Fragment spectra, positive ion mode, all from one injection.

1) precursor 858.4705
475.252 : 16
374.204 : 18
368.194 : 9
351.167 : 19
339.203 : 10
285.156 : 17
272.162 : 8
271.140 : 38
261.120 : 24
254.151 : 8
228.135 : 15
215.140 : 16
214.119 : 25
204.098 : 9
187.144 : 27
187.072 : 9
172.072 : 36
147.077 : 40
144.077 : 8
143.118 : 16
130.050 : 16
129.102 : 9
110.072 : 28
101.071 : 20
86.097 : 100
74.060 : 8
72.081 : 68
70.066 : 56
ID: Low-mass fragments fit 172.072 C6H10N3O3+, 147.077 C5H11N2O3+, 130.050 C5H8NO3+, 110.072 C5H8N3+, 101.071 C4H9N2O+, 86.097 C5H12N+, 72.081 C4H10N+, 70.066 C4H8N+. RT 2.8 min.

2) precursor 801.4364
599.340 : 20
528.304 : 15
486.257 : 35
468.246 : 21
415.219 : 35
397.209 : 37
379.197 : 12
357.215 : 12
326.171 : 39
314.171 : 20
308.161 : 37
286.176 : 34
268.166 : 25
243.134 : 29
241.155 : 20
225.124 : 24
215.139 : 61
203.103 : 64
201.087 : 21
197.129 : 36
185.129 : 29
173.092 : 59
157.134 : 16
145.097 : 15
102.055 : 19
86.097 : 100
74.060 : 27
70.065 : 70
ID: Low-mass fragments fit 173.092 C7H13N2O3+, 157.134 C8H17N2O+, 145.097 C6H13N2O2+, 102.055 C4H8NO2+, 86.097 C5H12N+, 74.060 C3H8NO+, 70.065 C4H8N+. RT 2.8 min.

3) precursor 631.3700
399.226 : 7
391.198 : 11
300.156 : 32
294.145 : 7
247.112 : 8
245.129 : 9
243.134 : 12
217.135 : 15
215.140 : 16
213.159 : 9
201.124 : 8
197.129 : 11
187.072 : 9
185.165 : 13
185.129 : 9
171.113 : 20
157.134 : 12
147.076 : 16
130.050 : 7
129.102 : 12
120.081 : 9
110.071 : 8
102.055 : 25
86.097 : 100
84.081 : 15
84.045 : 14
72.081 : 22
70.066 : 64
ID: Candidate ion formulas, none certain: C33H51N4O8+ 0.19. Low-mass fragments fit 171.113 C8H15N2O2+, 147.076 C5H11N2O3+, 102.055 C4H8NO2+, 86.097 C5H12N+, 84.081 C5H10N+, 84.045 C4H6NO+, 72.081 C4H10N+, 70.066 C4H8N+. RT 2.7 min.

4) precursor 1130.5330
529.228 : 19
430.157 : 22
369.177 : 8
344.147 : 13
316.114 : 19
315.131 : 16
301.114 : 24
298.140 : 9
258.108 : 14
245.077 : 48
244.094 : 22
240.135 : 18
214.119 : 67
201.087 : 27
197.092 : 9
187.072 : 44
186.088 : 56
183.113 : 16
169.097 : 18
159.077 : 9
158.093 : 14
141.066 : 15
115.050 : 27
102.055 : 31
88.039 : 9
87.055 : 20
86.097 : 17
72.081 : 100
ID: Low-mass fragments fit 169.097 C8H13N2O2+, 159.077 C6H11N2O3+, 141.066 C6H9N2O2+, 115.050 C4H7N2O2+, 102.055 C4H8NO2+, 87.055 C3H7N2O+, 86.097 C5H12N+, 72.081 C4H10N+. RT 2.7 min.

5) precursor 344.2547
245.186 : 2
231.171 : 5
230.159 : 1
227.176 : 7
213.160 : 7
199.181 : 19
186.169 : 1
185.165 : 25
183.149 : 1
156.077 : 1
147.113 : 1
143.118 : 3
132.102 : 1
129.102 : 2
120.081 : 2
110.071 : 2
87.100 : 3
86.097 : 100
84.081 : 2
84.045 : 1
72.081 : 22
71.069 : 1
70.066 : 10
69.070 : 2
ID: [M+H]+ of C17H33N3O4; a weak lead is Val-Leu-Ile, CCC(C)C(NC(=O)C(CC(C)C)NC(=O)C(N)C(C)C)C(=O)O or something close to it. RT 2.7 min.

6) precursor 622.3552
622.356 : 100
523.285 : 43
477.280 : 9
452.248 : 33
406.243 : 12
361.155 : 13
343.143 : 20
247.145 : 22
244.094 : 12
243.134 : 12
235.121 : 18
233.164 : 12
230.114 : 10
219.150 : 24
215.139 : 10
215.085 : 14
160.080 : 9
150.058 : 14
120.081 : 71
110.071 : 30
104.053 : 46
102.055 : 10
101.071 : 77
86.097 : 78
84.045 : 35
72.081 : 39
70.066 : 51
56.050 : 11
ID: Best ion formula, uncertain: C29H48N7O8+. This ion alone may not settle the call. RT 2.7 min.

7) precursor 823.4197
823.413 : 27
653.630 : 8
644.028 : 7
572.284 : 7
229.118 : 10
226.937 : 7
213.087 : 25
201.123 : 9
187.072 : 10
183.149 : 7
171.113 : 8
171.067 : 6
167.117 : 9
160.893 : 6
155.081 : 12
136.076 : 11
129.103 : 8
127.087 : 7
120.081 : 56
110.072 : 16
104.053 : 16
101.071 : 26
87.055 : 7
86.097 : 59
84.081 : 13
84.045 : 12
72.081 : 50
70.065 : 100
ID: Low-mass fragments fit 136.076 C8H10NO+, 120.081 C8H10N+, 101.071 C4H9N2O+, 86.097 C5H12N+, 84.081 C5H10N+, 84.045 C4H6NO+, 72.081 C4H10N+, 70.065 C4H8N+. RT 2.8 min.

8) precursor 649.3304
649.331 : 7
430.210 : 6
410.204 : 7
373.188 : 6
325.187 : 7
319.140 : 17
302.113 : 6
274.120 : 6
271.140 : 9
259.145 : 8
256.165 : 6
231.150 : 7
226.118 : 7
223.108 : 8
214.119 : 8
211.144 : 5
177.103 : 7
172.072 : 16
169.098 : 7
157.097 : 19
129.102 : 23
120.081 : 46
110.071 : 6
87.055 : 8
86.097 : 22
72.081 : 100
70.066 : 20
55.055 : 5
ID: C29H45N8O9+; most likely C29H44N8O9 as [M+H]+. No structure assigned. RT 2.7 min.

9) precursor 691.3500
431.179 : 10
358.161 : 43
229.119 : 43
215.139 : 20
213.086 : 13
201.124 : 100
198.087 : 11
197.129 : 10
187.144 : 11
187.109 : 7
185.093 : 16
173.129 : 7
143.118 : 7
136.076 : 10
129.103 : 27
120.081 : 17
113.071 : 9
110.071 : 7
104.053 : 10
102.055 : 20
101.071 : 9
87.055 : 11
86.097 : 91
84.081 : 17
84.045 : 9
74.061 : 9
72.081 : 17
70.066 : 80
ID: C29H51N6O13+; most likely C29H50N6O13 as [M+H]+. No structure assigned. RT 2.7 min.

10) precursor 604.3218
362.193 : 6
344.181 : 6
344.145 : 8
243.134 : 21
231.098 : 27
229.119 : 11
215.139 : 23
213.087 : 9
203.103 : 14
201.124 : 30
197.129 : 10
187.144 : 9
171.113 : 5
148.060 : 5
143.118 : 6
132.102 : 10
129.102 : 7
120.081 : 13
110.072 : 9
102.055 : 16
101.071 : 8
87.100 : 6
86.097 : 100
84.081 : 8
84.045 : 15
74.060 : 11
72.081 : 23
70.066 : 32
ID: C26H46N5O11+; most likely C26H45N5O11 as [M+H]+. No structure assigned. RT 2.7 min.

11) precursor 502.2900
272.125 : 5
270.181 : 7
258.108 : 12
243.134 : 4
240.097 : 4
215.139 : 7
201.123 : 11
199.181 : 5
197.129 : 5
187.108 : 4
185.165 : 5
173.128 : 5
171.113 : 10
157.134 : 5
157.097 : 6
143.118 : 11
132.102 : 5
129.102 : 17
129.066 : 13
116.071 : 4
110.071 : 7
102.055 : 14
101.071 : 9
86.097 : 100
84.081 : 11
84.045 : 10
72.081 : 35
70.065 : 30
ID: Best ion formula, uncertain: C22H40N5O8+. RT 2.7 min.

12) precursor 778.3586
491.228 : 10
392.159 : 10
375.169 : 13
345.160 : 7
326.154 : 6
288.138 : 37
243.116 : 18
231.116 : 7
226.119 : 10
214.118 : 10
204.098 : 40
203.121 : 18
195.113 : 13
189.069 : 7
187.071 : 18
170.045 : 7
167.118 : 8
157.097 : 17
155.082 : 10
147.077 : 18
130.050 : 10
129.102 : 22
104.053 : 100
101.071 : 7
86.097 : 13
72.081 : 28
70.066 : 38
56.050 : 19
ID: Low-mass fragments fit 157.097 C7H13N2O2+, 155.082 C7H11N2O2+, 147.077 C5H11N2O3+, 129.102 C6H13N2O+, 86.097 C5H12N+, 72.081 C4H10N+, 70.066 C4H8N+, 56.050 C3H6N+. RT 2.7 min.

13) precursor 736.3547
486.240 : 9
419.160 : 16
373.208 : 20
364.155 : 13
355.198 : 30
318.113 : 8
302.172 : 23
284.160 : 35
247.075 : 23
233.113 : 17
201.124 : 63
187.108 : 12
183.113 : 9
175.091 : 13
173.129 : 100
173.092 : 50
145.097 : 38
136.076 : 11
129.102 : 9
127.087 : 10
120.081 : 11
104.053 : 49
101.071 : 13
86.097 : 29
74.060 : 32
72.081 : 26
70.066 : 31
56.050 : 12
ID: Best ion formula, uncertain: C30H54N7O12S+. RT 2.7 min.

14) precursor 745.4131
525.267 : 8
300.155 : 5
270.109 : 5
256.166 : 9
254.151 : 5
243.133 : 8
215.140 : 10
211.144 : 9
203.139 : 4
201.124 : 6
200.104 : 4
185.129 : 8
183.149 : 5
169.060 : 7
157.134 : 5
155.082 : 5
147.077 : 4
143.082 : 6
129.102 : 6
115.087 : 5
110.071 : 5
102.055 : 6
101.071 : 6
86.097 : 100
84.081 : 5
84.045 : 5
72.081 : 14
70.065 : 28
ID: Candidate ion formulas, none certain: C37H57N6O10+ 0.09. Low-mass fragments fit 143.082 C6H11N2O2+, 129.102 C6H13N2O+, 110.071 C5H8N3+, 102.055 C4H8NO2+, 101.071 C4H9N2O+, 86.097 C5H12N+, 72.081 C4H10N+, 70.065 C4H8N+. RT 2.7 min.

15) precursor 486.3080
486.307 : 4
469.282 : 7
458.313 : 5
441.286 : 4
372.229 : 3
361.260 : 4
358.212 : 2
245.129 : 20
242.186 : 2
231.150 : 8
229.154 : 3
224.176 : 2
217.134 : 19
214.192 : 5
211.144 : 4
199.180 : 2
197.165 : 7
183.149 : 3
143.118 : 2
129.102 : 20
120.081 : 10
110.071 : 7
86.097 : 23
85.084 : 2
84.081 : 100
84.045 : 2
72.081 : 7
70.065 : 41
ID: C26H40N5O4+; most likely C26H39N5O4 as [M+H]+. No structure assigned. Class: Carboxylic acids and derivatives. RT 2.8 min.
Ranked candidates for C26H39N5O4 [M+H]+: CC(C)CC1NC(=O)C(CCCCN)NC(=O)C(Cc2ccccc2)NC(=O)C2CCCN2C1=O (in silico): 0.08 | CCC(C)C1NC(=O)C(CCCCN)NC(=O)C(Cc2ccccc2)NC(=O)C2CCCN2C1=O (in silico): 0.06 | none of these: 0.86

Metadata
Sample origin: Mus musculus
Instrument: Q Exactive
Preparation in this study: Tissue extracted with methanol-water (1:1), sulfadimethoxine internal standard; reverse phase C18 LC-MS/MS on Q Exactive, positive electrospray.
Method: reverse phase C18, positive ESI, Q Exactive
Extract: methanol-water (1:1)
Project: ABX 3D Mouse Plates 1-16
MassIVE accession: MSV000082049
